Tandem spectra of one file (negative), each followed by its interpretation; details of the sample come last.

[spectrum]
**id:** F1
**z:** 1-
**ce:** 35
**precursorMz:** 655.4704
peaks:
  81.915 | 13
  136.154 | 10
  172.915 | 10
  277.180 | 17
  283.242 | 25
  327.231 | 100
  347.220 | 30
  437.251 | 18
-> Tentative composition C42H64NaO4-. Another ion of the same compound would help confirm this. Confidence 0.77. Observed at 141 s.

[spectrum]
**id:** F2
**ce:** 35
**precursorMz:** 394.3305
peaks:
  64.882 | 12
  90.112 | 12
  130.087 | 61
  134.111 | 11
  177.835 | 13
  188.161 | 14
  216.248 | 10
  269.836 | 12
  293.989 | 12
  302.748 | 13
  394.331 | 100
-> Ion formula C24H44NO3-; adduct and structure open. A better scan would help confirm this. The spectrum may be mixed. Observed at 141 s.

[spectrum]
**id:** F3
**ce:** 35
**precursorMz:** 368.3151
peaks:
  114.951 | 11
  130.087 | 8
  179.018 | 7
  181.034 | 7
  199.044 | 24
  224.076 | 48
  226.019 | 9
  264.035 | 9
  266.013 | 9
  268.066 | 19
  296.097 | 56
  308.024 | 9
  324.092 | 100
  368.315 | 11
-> Ion formula C22H42NO3-; adduct and structure open. A better scan would help confirm this. Some main peaks are unassigned, so the spectrum may be mixed. The spectrum may be mixed. Observed at 144 s.

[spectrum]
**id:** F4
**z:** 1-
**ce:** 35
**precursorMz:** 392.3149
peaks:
  73.068 | 7
  108.038 | 7
  130.087 | 72 C6H12NO2-
  206.200 | 6
  313.843 | 7
  392.315 | 100 C24H42NO3- (precursor)
-> Probably FA 18:2 amide of leucine, C24H43NO3, as [M-H]-. A better scan would help confirm this. Confidence 0.73. Observed at 130 s.

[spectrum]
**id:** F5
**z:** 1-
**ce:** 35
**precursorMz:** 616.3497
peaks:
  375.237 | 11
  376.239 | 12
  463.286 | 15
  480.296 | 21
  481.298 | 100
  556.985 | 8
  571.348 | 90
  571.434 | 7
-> Tentative formulas, best first: C34H50NO9- (86% of fragment height). Observed at 138 s.

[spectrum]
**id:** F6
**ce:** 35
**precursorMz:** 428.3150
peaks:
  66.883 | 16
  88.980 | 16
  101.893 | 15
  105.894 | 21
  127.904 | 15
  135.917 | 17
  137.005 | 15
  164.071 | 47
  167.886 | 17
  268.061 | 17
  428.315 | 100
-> Ion formula C27H42NO3-; adduct and structure open. A better scan would help confirm this. Some main peaks are unassigned, so the spectrum may be mixed. Observed at 136 s.

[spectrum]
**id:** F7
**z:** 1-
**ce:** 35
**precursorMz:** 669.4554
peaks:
  100.933 | 4
  125.096 | 26 C8H13O-
  172.798 | 4
  187.096 | 20 C9H15O4-
  243.121 | 8 C12H19O5-
  255.232 | 16 C16H31O2-
  261.133 | 5 C12H21O6-
  306.356 | 4
  349.432 | 4
  352.219 | 4
  435.715 | 4
  499.361 | 8 C28H51O7- (C9H14O3 lost)
  669.456 | 100 C37H65O10- (precursor)
-> Tentative composition C37H65O10-. Observed at 143 s.

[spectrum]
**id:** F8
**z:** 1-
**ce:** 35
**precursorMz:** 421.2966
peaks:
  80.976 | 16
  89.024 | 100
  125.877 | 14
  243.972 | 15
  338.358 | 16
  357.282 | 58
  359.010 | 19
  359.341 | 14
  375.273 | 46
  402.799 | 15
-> Neutral losses: CH2O2 + H2O to 357.282. The spectrum may be mixed. Observed at 135 s.

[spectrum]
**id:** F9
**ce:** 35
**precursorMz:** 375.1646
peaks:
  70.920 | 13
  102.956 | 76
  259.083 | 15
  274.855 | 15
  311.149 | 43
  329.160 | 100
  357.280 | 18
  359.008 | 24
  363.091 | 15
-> Tentative composition C17H27O9-. A better scan would help confirm this. The spectrum may be mixed. Observed at 132 s.

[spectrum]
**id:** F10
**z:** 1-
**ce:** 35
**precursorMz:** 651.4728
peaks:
  91.023 | 8
  97.997 | 8
  220.146 | 9
  221.153 | 27 C14H21O2-
  298.145 | 11 C18H20NO3-
  319.229 | 100
  351.156 | 9
  429.309 | 12
  433.777 | 9
  500.983 | 8
  594.401 | 87
  596.384 | 10
  635.568 | 8
  651.471 | 20 C33H68N2O8P- (precursor)
-> Tentatively the lipid SM 27:0;O2 (C32H67N2O6P, [M+HCOO]-). A better scan would help confirm this. Confidence 0.69. The spectrum may be mixed. Observed at 130 s.

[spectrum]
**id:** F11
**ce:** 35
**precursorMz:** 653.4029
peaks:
  101.984 | 3
  117.926 | 4
  117.930 | 3
  257.154 | 26 C17H21O2-
  277.179 | 14 C17H25O3-
  277.215 | 4 C18H29O2-
  331.940 | 4
  569.100 | 4
  653.403 | 100 C39H57O8- (precursor)
-> Likely formula C39H58O8 ([M-H]-, ion C39H57O8-). A better scan would help confirm this. Confidence 0.77. Observed at 143 s.
Ranked candidates for C39H58O8 [M-H]-: CC(C)(C)c1cc(C=CC(=O)OCC(CO)(CO)COC(=O)CCc2cc(C(C)(C)C)c(O)c(C(C)(C)C)c2)cc(C(C)(C)C)c1O (in silico): 0.15; other: 0.85

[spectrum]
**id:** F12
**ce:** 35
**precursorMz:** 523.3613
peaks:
  92.887 | 21
  125.096 | 100 C8H13O-
  187.097 | 39 C9H15O4-
  261.132 | 26 C12H21O6-
  279.231 | 85 C18H31O2-
  391.231 | 21
  413.034 | 21
  477.345 | 31
  523.363 | 95 C30H51O7- (precursor)
-> Tentative composition C30H51O7-. Observed at 141 s.

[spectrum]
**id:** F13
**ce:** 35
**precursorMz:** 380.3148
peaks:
  116.071 | 100 C5H10NO2-
  119.057 | 34
  215.990 | 34
  243.111 | 34
  244.009 | 35
  380.315 | 56 C23H42NO3- (precursor)
-> Likely formula C23H43NO3 ([M-H]-, ion C23H42NO3-). A better scan would help confirm this. Confidence 0.90. The spectrum may be mixed. Observed at 138 s.

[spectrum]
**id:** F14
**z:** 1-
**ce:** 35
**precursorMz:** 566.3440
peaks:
  84.797 | 4
  98.057 | 4
  133.353 | 4
  144.420 | 4
  147.293 | 6
  147.303 | 6
  147.312 | 20
  147.322 | 8
  147.331 | 5
  173.408 | 27
  281.247 | 100 C18H33O2-
  506.323 | 63 C25H49NO7P- (C2H4O2 lost)
-> Tentatively the lipid LPC 18:1 (C26H52NO7P, [M+HCOO]-). Confidence 0.64. Observed at 143 s.

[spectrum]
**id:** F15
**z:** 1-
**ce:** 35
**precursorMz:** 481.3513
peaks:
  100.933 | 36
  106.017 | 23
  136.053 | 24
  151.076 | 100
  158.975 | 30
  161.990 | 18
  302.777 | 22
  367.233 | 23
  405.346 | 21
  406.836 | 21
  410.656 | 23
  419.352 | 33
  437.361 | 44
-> Ion formula C28H49O6-; adduct and structure open. A better scan would help confirm this. Some main peaks are unassigned, so the spectrum may be mixed. Observed at 130 s.

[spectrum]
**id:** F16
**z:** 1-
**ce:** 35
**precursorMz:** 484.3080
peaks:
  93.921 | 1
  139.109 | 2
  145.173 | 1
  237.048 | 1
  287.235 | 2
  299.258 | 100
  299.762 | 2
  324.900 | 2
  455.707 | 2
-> Tentative formulas, best first: C22H46NO10- (62% of fragment height). Observed at 131 s.

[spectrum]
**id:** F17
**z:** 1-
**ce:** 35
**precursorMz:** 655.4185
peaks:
  260.872 | 5
  277.180 | 30 C17H25O3-
  303.231 | 5 C20H31O2-
  347.221 | 11 C21H31O4-
  350.976 | 4
  351.083 | 13
  366.972 | 5
  383.174 | 8
  437.253 | 15 C24H37O7-
  655.419 | 100 C39H59O8- (precursor)
-> Likely formula C39H60O8 ([M-H]-, ion C39H59O8-). Class: Benzene and substituted derivatives. Confidence 0.80. Observed at 147 s.
Ranked candidates for C39H60O8 [M-H]-: CC(C)(C)c1cc(CCC(=O)OCC(CO)(CO)COC(=O)CCc2cc(C(C)(C)C)c(O)c(C(C)(C)C)c2)cc(C(C)(C)C)c1O: 0.48; CC(C)(C)c1cc(CCC(=O)OCOCCCOCOC(=O)CCc2cc(C(C)(C)C)c(O)c(C(C)(C)C)c2)cc(C(C)(C)C)c1O: 0.04; CC(C)(C)c1cc(CCC(=O)OCC(C)(COC(=O)CCc2cc(C(C)(C)C)c(O)c(C(C)(C)C)c2)C(O)O)cc(C(C)(C)C)c1O: 0.03; other: 0.45

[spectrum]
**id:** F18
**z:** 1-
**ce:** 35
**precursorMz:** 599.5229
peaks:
  299.258 | 100 C18H35O3-
-> Ion formula C36H71O6-; adduct and structure open. A better scan would help confirm this. Confidence 0.97. Observed at 126 s.

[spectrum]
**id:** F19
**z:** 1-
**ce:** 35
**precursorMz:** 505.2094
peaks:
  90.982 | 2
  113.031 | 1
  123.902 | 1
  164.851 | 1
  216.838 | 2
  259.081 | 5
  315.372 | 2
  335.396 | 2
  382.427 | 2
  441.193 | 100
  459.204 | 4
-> Neutral losses: CH2O2 + H2O to 441.193. Tentative formulas, best first: C26H33O10- (59% of fragment height). Assuming C26H33O10-: peaks explained: 459.204 C25H31O8-, 441.193 C25H29O7-, 259.081 C11H15O7-. Observed at 148 s.

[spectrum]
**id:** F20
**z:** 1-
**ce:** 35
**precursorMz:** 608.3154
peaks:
  106.058 | 10
  112.985 | 100 C2H2NaO4-
  154.777 | 8
  173.403 | 69
  173.412 | 16
  230.419 | 8
  276.147 | 8
  278.452 | 8
-> Tentative composition C26H52NNaO11P-. Another ion of the same compound would help confirm this. Confidence 0.87. Observed at 142 s.

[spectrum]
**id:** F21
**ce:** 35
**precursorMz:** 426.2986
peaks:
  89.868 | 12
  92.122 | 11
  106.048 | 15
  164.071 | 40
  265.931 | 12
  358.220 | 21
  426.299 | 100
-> Tentative composition C27H40NO3-. A better scan would help confirm this. Observed at 127 s.

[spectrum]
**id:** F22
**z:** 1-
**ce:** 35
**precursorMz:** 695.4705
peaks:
  90.955 | 9
  125.096 | 44 C8H13O-
  142.851 | 10
  187.096 | 32 C9H15O4-
  239.161 | 10
  243.122 | 11 C12H19O5-
  261.133 | 16 C12H21O6-
  281.246 | 22 C18H33O2-
  379.042 | 9
  444.114 | 10
  695.471 | 100 C39H67O10- (precursor)
-> Tentative composition C39H67O10-. Observed at 146 s.

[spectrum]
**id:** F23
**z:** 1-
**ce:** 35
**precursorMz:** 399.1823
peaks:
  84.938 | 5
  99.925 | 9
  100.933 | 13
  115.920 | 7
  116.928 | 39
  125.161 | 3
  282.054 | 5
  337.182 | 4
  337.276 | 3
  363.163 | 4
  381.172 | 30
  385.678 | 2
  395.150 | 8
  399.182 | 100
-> Neutral losses: H2O to 381.172, 2 H2O to 363.163. Observed at 127 s.

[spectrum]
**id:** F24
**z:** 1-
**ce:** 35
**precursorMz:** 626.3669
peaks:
  91.052 | 6
  106.075 | 9
  131.953 | 7
  144.039 | 8
  283.242 | 35 C21H31-
  294.177 | 10
  327.231 | 100
  341.841 | 7
-> Tentative composition C29H57NO11P-. Another ion of the same compound would help confirm this. Confidence 0.81. Observed at 139 s.

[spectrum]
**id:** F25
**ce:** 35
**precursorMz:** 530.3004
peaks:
  84.008 | 28 C3H2NO2-
  216.797 | 13
  255.231 | 62 C16H31O2-
  349.818 | 14
  480.308 | 100
-> Probably LPC 16:0, C24H50NO7P, as [M+Cl]-. Confidence 0.80. The spectrum may be mixed. Observed at 145 s.

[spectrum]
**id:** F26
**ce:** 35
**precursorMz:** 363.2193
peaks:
  61.988 | 53
  73.952 | 7
  82.012 | 8
  255.231 | 100 C16H31O2- (C2H4O3S lost)
  297.017 | 7
  363.219 | 69 C18H35O5S- (precursor)
-> Tentative composition C18H35O5S-. Confidence 0.62. Observed at 126 s.

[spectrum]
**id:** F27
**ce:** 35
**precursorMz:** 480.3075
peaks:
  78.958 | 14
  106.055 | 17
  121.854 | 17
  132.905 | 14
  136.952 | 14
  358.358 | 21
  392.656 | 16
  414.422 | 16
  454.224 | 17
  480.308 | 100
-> Ion formula C23H47NO7P-; adduct and structure open. A better scan would help confirm this. Observed at 136 s.

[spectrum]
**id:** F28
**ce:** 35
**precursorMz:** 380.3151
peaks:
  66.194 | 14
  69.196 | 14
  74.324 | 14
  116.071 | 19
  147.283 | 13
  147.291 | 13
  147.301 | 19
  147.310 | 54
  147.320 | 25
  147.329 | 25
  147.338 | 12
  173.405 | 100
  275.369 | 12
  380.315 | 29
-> Ion formula C23H42NO3-; adduct and structure open. A better scan would help confirm this. Some main peaks are unassigned, so the spectrum may be mixed. The spectrum may be mixed. Observed at 135 s.

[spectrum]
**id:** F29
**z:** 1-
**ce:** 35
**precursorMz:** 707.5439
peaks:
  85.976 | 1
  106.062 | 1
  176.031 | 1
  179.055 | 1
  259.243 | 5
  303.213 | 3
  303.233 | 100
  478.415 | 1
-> Tentative formulas, best first: C42H75O8- (88% of fragment height). Top candidate: [M-H]- of C42H76O8. Assuming C42H75O8-: assigned ions: 303.233 C20H31O2-, 259.243 C19H31-. Observed at 147 s.

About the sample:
Species: Homo sapiens
Mass spectrometer: Obitrap ID-X Tribrid
Study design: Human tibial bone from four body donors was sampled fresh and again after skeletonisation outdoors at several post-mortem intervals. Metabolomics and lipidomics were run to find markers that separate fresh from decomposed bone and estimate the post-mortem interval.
Material: tibial bone
Time: 2-10 days (fresh, pre-placement)
Method: HILIC, negative ESI, metabolomics
Clinical group: deceased body donor
Decomposition stage: Fresh
Project: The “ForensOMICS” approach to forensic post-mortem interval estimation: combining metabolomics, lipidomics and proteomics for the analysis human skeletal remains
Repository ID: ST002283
